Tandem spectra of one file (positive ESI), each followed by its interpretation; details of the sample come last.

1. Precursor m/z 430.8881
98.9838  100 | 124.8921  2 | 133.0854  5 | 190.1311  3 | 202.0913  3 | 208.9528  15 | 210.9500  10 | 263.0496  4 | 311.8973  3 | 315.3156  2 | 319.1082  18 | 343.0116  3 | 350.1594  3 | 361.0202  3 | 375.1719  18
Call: Reads as inorganic or metal-containing ion. A better scan would help confirm this. tR 3.8 min.

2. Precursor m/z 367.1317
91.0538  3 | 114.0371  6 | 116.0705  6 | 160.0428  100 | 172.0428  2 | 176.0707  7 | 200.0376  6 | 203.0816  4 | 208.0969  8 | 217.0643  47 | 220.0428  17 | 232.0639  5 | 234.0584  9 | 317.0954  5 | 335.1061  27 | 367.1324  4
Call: [M+H]+ of C17H22N2O5S, probably COC(=O)C(NC(=O)Cc1ccccc1)C1NC(C(=O)O)C(C)(C)S1. Class: Carboxylic acids and derivatives. tR 3.8 min.
Chance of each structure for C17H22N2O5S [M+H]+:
- COC(=O)C(NC(=O)Cc1ccccc1)C1NC(C(=O)O)C(C)(C)S1: 0.72
- something else: 0.28
Peaks:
- 367.1324 C17H23N2O5S+ (precursor)
- 335.1061 C16H19N2O4S+
- 317.0954 C16H17N2O3S+
- 234.0584 C12H12NO2S+
- 232.0639 C9H14NO4S+ (piece *C(C(=O)OC)C1NC(C(=O)O)C(C)(C)S1)
- 220.0428 C11H10NO2S+
- 208.0969 C11H14NO3+ (piece *C(NC(=O)Cc1ccccc1)C(=O)OC)
- 203.0816 C11H11N2O2+
- 200.0376 C8H10NO3S+
- 176.0707 C10H10NO2+
- 160.0428 C6H10NO2S+ (piece *C1NC(C(=O)O)C(C)(C)S1)
- 116.0705 C5H10NO2+
- 114.0371 C5H8NS+

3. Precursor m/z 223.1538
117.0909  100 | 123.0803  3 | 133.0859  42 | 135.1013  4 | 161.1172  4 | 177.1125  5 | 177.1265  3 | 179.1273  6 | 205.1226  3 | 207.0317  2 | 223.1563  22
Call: Tentatively 3,6,9,12-Tetraoxatetradecan-1-ol, CCOCCOCCOCCOCCO (C10H22O5, [M+H]+). Class: Organooxygen compounds. tR 3.8 min.
Chance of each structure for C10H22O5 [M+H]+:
- 3,6,9,12-Tetraoxatetradecan-1-ol, CCOCCOCCOCCOCCO: 0.68
- something else: 0.32
Peaks:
- 223.1563 C10H23O5+ (precursor)
- 179.1273 C8H19O4+
- 177.1125 C8H17O4+
- 161.1172 C8H17O3+
- 133.0859 C6H13O3+
- 117.0909 C6H13O2+

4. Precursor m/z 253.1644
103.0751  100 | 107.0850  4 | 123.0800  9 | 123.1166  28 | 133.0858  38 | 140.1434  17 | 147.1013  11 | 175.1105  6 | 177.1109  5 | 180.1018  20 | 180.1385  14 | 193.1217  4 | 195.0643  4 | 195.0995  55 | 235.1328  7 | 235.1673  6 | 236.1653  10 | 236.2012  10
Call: Tentatively 2,5,8,11,14-Pentaoxahexadecan-16-ol, COCCOCCOCCOCCOCCO (C11H24O6, [M+H]+). Class: Organooxygen compounds. tR 3.9 min.
Chance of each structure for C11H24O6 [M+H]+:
- 2,5,8,11,14-Pentaoxahexadecan-16-ol, COCCOCCOCCOCCOCCO: 0.59
- something else: 0.41
Peaks:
- 147.1013 C7H15O3+
- 133.0858 C6H13O3+
- 123.1166 C9H15+
- 123.0800 C8H11O+
- 107.0850 C8H11+
- 103.0751 C5H11O2+

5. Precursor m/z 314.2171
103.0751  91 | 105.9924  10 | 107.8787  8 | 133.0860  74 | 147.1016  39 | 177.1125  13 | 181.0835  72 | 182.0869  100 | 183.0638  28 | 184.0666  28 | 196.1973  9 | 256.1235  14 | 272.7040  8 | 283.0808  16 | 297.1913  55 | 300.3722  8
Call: Composition C13H32NO7+; not identified further. A better scan would help confirm this. tR 3.9 min.

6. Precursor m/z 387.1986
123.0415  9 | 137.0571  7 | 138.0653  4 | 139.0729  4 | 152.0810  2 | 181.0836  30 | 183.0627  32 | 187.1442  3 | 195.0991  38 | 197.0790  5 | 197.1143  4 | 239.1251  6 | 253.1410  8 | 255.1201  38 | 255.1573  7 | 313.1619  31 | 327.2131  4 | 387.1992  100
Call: C17H32NaO8+; most likely C17H32O8 as [M+Na]+. No structure assigned. tR 3.9 min.
Peaks:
- 387.1992 C17H32NaO8+ (precursor)
- 313.1619 C14H26NaO6+
- 255.1573 C12H24NaO4+
- 255.1201 C11H20NaO5+
- 253.1410 C12H22NaO4+
- 239.1251 C11H20NaO4+
- 197.1143 C9H18NaO3+
- 197.0790 C8H14NaO4+
- 195.0991 C9H16NaO3+
- 183.0627 C7H12NaO4+
- 181.0836 C8H14NaO3+
- 139.0729 C6H12NaO2+
- 137.0571 C6H10NaO2+
- 123.0415 C5H8NaO2+

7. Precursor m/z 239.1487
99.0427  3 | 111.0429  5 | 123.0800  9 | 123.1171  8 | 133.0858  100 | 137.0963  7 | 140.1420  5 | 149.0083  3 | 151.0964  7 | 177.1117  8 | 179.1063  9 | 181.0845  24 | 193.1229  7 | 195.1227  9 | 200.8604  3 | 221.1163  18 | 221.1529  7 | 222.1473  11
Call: [M+H]+ of C10H22O6, probably pentaethylene glycol, OCCOCCOCCOCCOCCO. Class: Organooxygen compounds. tR 4.0 min.
Chance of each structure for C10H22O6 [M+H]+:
- pentaethylene glycol, OCCOCCOCCOCCOCCO: 0.75
- something else: 0.25
Peaks:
- 195.1227 C8H19O5+
- 177.1117 C8H17O4+ (piece *CCOCCOCCOCCO)
- 151.0964 C6H15O4+ (piece *OCCOCCOCCO)
- 137.0963 C9H13O+
- 133.0858 C6H13O3+ (piece *CCOCCOCCO)
- 123.1171 C9H15+
- 123.0800 C8H11O+

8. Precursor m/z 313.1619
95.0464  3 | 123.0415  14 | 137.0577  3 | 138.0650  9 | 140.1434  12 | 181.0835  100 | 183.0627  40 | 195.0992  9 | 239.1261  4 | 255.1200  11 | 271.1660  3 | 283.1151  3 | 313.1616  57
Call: C14H26NaO6+; most likely C14H26O6 as [M+Na]+. No structure assigned. tR 4.0 min.
Peaks:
- 313.1616 C14H26NaO6+ (precursor)
- 255.1200 C11H20NaO5+
- 239.1261 C11H20NaO4+
- 195.0992 C9H16NaO3+
- 183.0627 C7H12NaO4+
- 181.0835 C8H14NaO3+
- 123.0415 C5H8NaO2+

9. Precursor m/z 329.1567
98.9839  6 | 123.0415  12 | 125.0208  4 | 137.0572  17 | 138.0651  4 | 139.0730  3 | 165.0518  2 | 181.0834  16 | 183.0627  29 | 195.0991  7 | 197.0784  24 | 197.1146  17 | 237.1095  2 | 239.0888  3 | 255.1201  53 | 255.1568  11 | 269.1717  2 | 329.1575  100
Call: Precursor loses C2H2O3 to 255.1568, C5H8O4 to 197.1146. Formula candidates: C14H26NaO7+ 0.18. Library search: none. tR 4.1 min.

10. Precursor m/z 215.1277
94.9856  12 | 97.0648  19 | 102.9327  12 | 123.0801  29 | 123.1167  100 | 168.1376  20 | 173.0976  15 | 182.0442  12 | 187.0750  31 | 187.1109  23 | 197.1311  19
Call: Ion formula probably C11H19O4+. This spectrum alone may not be enough to confirm it. tR 4.2 min.
Peaks:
- 123.1167 C9H15+
- 123.0801 C8H11O+
- 97.0648 C6H9O+

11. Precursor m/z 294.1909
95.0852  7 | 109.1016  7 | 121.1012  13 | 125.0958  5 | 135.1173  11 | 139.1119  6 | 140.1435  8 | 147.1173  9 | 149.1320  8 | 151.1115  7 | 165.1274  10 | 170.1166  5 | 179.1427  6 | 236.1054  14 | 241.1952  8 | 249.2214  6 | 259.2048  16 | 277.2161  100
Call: Ion formula probably C13H28NO6+. Another ion of the same compound would help confirm this. tR 4.3 min.

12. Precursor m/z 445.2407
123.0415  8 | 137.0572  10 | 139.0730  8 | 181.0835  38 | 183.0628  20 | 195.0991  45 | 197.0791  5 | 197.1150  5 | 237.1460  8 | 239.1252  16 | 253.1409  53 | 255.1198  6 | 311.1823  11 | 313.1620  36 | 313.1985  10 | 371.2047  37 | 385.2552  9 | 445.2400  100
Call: Ion formula probably C20H38NaO9+. tR 4.3 min.
Peaks:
- 445.2400 C20H38NaO9+ (precursor)
- 313.1985 C15H30NaO5+
- 313.1620 C14H26NaO6+
- 311.1823 C15H28NaO5+
- 255.1198 C11H20NaO5+
- 253.1409 C12H22NaO4+
- 239.1252 C11H20NaO4+
- 237.1460 C12H22NaO3+
- 197.1150 C9H18NaO3+
- 197.0791 C8H14NaO4+
- 195.0991 C9H16NaO3+
- 183.0628 C7H12NaO4+
- 181.0835 C8H14NaO3+
- 139.0730 C6H12NaO2+
- 137.0572 C6H10NaO2+
- 123.0415 C5H8NaO2+

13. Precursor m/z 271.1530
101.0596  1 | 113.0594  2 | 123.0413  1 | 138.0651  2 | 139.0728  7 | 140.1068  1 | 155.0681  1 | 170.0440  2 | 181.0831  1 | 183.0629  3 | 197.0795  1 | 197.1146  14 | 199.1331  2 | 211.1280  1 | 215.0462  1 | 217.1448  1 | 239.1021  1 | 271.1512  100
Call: Small ions: 140.1068 C8H14NO+, 113.0594 C6H9O2+, 101.0596 C5H9O2+. No confident formula. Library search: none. tR 4.4 min.

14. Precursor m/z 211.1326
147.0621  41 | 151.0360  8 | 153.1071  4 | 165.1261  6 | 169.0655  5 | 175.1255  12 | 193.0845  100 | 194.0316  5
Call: Composition C12H19O3+; not identified further. A better scan would help confirm this. Much of the strong signal is not assigned to this ion. tR 4.5 min.

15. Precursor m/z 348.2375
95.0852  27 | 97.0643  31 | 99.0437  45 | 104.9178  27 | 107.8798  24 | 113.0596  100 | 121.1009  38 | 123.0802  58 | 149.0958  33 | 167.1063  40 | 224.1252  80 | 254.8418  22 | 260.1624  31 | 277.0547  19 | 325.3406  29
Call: Ion formula probably C17H34NO6+. tR 4.6 min.
Chance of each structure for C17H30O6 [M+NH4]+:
- CC(C)OC(=O)C1CC1CCC(C)OC1OC(C)C(O)CC1O: 0.29
- CCCOC(=O)C1CC1CCC(C)OC1OC(C)C(O)CC1O: 0.05
- something else: 0.66
Peaks:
- 167.1063 C10H15O2+
- 149.0958 C10H13O+
- 123.0802 C8H11O+
- 121.1009 C9H13+
- 113.0596 C6H9O2+
- 99.0437 C5H7O2+
- 97.0643 C6H9O+
- 95.0852 C7H11+

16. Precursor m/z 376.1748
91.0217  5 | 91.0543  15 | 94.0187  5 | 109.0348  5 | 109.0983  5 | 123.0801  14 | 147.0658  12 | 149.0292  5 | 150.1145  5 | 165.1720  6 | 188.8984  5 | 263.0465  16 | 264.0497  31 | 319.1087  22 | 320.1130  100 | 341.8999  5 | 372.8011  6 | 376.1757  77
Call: Ion formula probably C20H26NO6+. A better scan would help confirm this. tR 4.7 min.
Peaks:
- 376.1757 C20H26NO6+ (precursor)
- 320.1130 C16H18NO6+
- 264.0497 C12H10NO6+
- 147.0658 C6H11O4+
- 123.0801 C8H11O+
- 91.0543 C7H7+

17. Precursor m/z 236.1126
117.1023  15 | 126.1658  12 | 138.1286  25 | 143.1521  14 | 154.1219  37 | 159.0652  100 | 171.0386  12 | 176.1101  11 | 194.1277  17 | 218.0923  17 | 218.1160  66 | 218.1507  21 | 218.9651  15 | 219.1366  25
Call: Ion formula probably C9H18NO6+. A better scan would help confirm this. tR 4.7 min.

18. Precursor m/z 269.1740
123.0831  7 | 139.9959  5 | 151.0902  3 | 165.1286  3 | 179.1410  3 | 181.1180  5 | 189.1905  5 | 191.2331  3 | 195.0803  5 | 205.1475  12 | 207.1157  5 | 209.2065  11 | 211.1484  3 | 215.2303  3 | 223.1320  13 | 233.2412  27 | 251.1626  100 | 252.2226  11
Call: Composition C15H25O4+; not identified further. A better scan would help confirm this. tR 4.8 min.

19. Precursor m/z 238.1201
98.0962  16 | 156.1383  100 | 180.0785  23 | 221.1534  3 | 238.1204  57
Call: Ion formula probably C11H21KNO2+. Another ion of the same compound would help confirm this. tR 4.8 min.
Peaks:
- 238.1204 C11H21KNO2+ (precursor)
- 180.0785 C8H15KNO+
- 156.1383 C9H18NO+
- 98.0962 C6H12N+

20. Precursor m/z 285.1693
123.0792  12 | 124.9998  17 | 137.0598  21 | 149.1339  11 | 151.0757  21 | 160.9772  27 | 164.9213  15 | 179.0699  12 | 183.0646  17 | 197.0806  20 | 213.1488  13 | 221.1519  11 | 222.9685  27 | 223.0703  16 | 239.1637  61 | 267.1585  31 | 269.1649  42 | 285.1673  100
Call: Composition C15H25O5+; not identified further. tR 4.9 min.

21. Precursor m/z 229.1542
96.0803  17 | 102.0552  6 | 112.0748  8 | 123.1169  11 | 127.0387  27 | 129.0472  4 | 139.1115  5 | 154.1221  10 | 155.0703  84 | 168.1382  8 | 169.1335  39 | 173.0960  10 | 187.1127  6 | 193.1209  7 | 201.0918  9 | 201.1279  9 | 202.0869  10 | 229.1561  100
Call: Composition C11H21N2O3+; not identified further. A better scan would help confirm this. tR 5.0 min.
Peaks:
- 229.1561 C11H21N2O3+ (precursor)
- 169.1335 C9H17N2O+
- 168.1382 C10H18NO+
- 155.0703 C8H11O3+
- 154.1221 C9H16NO+
- 139.1115 C9H15O+
- 127.0387 C6H7O3+
- 123.1169 C9H15+
- 112.0748 C6H10NO+
- 102.0552 C4H8NO2+
- 96.0803 C6H10N+

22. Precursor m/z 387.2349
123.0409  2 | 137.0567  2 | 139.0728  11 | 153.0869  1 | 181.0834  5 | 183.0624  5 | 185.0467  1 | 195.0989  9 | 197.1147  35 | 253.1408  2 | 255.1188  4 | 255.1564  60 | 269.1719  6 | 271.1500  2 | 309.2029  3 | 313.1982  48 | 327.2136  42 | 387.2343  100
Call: C18H36NaO7+; most likely C18H36O7 as [M+Na]+. No structure assigned. tR 5.1 min.
Peaks:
- 387.2343 C18H36NaO7+ (precursor)
- 327.2136 C16H32NaO5+
- 313.1982 C15H30NaO5+
- 309.2029 C16H30NaO4+
- 269.1719 C13H26NaO4+
- 255.1564 C12H24NaO4+
- 197.1147 C9H18NaO3+
- 195.0989 C9H16NaO3+
- 183.0624 C7H12NaO4+
- 181.0834 C8H14NaO3+
- 139.0728 C6H12NaO2+

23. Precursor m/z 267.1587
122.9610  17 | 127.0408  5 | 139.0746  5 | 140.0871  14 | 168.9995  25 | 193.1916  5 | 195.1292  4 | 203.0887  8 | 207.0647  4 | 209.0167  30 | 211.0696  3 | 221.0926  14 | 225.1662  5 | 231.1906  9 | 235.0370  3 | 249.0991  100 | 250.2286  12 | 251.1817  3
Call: Composition C15H23O4+; not identified further. A better scan would help confirm this. Much of the strong signal is not assigned to this ion. tR 5.2 min.

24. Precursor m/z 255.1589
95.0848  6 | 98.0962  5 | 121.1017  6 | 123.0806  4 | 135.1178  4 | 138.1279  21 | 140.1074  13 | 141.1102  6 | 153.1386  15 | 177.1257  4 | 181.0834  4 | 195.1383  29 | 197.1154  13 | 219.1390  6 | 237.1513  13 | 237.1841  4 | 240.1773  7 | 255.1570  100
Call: Precursor loses 2 H2O to 219.1390, C2H4O2 to 195.1383. Small ions: 153.1386 C9H17N2+, 138.1279 C9H16N+, 123.0806 C8H11O+, 121.1017 C9H13+, 98.0962 C6H12N+, 95.0848 C7H11+. No confident formula. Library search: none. tR 5.3 min.

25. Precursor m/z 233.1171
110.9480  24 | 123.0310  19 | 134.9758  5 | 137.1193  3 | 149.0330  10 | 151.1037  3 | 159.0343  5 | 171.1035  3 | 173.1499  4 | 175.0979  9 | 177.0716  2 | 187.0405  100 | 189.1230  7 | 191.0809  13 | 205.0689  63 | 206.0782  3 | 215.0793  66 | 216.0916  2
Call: Composition C14H17O3+; not identified further. A better scan would help confirm this. Much of the strong signal is not assigned to this ion. tR 5.4 min.

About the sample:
Species: Homo sapiens
Acquired on: LTQ Orbitrap Velos
Study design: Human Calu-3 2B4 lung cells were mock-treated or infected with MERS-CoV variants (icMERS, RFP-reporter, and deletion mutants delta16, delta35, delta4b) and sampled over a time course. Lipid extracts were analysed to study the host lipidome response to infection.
Method: lipidomics, positive mode
Material: Calu-3 2B4 cells
Time: 18 hours
Treatment: MERS-CoV expressing RFP infection
Title: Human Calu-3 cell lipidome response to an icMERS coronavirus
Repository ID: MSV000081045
